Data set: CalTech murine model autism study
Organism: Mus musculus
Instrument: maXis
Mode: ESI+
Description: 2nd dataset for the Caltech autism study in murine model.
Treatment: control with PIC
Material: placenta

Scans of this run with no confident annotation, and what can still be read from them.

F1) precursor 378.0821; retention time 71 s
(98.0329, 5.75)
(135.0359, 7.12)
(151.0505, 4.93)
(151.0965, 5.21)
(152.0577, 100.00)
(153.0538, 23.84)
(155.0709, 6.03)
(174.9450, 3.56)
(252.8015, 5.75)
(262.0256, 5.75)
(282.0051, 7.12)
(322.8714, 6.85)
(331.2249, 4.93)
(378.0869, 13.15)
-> No annotation.

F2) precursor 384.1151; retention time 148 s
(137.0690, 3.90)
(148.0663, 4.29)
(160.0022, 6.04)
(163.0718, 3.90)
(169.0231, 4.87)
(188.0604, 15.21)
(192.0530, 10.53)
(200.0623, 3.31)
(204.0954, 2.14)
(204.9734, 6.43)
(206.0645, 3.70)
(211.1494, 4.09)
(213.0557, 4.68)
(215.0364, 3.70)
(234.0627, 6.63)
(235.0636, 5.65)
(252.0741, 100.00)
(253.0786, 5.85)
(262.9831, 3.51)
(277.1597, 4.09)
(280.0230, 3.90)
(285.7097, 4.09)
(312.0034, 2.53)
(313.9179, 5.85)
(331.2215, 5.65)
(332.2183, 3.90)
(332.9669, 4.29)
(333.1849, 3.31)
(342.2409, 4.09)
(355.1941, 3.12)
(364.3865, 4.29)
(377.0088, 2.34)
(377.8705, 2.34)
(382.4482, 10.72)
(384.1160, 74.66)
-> Tentatively S-N6-succinyladenosine, O=C(O)CC(Nc1ncnc2c1ncn2C1OC(CO)C(O)C1O)C(=O)O (C14H17N5O8, [M+H]+).
Structure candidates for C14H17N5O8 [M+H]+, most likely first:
  S-N6-succinyladenosine, O=C(O)CC(Nc1ncnc2c1ncn2C1OC(CO)C(O)C1O)C(=O)O, p=0.67
  not listed, p=0.33
Peaks:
  m/z 192.0530 C7H6N5O2+
  m/z 204.9734 C4HN2O8+
  m/z 235.0636 C13H7N4O+
  m/z 252.0741 C9H10N5O4+
  m/z 384.1160 precursor

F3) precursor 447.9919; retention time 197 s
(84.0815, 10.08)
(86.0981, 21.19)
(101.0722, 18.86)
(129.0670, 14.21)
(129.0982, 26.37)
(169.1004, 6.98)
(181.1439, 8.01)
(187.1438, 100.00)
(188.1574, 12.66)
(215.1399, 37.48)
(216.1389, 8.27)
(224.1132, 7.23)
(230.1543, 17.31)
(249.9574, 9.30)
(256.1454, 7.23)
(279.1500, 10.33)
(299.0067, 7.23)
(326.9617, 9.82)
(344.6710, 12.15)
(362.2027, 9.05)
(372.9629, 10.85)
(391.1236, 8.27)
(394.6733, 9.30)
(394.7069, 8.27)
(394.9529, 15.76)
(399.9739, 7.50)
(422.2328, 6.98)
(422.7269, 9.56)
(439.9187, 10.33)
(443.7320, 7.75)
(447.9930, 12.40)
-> Fragments with one fitting formula: 101.0722 C4H9N2O+, 84.0815 C5H10N+.

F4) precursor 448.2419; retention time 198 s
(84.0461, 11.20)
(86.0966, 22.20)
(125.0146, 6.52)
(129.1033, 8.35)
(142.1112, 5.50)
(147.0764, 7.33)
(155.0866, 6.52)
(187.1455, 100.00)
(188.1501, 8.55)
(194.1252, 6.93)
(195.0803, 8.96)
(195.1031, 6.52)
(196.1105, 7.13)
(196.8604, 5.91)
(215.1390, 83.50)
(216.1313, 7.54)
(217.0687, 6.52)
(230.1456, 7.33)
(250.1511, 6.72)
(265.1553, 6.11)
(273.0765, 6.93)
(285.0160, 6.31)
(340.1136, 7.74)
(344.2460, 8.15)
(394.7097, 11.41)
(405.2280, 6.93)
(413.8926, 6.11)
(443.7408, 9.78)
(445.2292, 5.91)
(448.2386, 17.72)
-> Fragments with one fitting formula: 155.0866 C12H11+, 147.0764 C5H11N2O3+, 129.1033 C6H13N2O+, 86.0966 C5H12N+. Possible markers: 86.0966 (leucine or isoleucine immonium).

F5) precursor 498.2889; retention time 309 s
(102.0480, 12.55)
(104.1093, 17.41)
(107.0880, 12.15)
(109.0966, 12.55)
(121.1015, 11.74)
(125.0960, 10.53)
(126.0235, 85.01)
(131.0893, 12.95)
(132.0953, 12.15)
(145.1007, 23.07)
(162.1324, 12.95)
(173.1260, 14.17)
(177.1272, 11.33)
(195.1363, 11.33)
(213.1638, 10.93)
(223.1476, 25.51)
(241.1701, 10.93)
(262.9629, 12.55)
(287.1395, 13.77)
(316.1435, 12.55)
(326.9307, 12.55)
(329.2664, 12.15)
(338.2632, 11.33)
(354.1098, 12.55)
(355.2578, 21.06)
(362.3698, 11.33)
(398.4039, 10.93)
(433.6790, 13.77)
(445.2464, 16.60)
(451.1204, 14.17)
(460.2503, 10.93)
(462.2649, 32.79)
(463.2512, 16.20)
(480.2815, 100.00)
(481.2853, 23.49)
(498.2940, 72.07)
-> Best ion formula, uncertain: C26H44NO6S+.

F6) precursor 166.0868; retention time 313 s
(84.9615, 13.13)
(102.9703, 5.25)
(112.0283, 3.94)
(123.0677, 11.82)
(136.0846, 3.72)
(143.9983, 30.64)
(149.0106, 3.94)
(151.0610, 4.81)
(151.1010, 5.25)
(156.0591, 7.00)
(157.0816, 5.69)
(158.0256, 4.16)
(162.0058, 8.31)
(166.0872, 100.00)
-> C9H12NO2+; most likely C9H11NO2 as [M+H]+. No structure assigned.

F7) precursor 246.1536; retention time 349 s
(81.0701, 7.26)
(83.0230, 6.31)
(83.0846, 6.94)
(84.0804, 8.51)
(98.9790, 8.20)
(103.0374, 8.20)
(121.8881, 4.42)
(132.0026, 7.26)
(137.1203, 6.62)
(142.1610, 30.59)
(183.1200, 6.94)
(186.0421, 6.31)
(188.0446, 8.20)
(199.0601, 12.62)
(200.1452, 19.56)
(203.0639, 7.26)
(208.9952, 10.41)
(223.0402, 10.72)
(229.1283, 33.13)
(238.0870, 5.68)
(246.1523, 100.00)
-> Losses from the precursor: NH3 to 229.1283. Fragments with one fitting formula: 84.0804 C5H10N+, 81.0701 C6H9+. Possible markers: 84.0804 (lysine or pipecolate immonium).

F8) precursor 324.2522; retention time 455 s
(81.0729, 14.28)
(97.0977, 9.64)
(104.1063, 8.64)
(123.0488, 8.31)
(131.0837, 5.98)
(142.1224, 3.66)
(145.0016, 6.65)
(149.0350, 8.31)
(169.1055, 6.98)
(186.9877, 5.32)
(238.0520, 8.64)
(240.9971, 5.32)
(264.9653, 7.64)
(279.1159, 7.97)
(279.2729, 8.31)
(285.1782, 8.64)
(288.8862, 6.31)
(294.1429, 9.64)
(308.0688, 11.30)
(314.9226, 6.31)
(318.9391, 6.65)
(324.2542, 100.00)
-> Best ion formula, uncertain: C17H35NNaO3+. This ion alone may not settle the call.
